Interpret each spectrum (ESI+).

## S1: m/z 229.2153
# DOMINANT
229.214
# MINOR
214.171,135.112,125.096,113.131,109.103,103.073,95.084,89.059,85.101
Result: The ion is C14H29O2+. Possibly formed in the source. RT = 6.9 min

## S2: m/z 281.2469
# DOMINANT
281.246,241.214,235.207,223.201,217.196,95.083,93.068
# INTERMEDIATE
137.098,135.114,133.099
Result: The ion is C18H33O2+. Much of the strong signal is not assigned to this ion. RT = 6.9 min

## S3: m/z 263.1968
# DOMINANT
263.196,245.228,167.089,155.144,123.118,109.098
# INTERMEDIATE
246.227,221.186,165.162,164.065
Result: Likely formula C15H28O2 ([M+Na]+, ion C15H28NaO2+). A better scan would help confirm this. RT = 6.9 min.
Candidates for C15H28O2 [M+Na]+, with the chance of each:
Cyclopentadecanolide, O=C1CCCCCCCCCCCCCCO1: 36%
4-[2-(4-hydroxycyclohexyl)propan-2-yl]cyclohexan-1-ol, CC(C)(C1CCC(O)CC1)C1CCC(O)CC1: 3%
13-propyl-oxacyclotridecan-2-one, CCCC1CCCCCCCCCCC(=O)O1: 3%
none of these: 58%
Assigned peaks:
263.196: C15H28NaO2+ precursor
221.186: C13H26NaO+ (loss of C2H2O)
155.144: C10H19O+ (loss of C5H9NaO)
123.118: C9H15+ (loss of C6H13NaO2)

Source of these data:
Species: Homo sapiens
Acquired on: maXis
Preparation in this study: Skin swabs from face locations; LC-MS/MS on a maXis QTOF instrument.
Study design: Skin swabs from the faces of 6 volunteers were profiled by MS/MS before and during daily use of a facial cleanser. Samples came from several face locations at a washout baseline and at several times after first use and after 2 weeks of use. The design tests how the cleanser changes the skin chemistry over time.
This injection: treatment: Colgate facial cleanser; material: facial skin swab; time: day 1, 8 hours after first use
Project: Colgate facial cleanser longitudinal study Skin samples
